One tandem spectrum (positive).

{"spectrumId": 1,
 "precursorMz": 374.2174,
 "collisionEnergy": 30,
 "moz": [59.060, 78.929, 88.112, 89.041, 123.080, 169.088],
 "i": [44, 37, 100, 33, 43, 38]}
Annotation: Best ion formula, uncertain: C18H32NO7+. A better scan would help confirm this. The spectrum may be mixed. RT 29.9 min.
Annotated peaks: m/z 88.112 C5H14N+; m/z 123.080 C8H11O+; m/z 169.088 C12H11N+•

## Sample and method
Organism: Caenorhabditis elegans
MS platform: Thermo Orbitrap ID-X Tribrid
Study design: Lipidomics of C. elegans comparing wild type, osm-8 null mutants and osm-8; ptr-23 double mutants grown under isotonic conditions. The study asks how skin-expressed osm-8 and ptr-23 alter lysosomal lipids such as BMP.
Run details: method: positive mode lipidomics, C18; genotype: osm-8(dr170) ptr-23(dr180) double mutant; time: day 1 adult; medium: NGM plates with OP50, 51 mM NaCl; material: whole worms (day 1 adults)
Dataset: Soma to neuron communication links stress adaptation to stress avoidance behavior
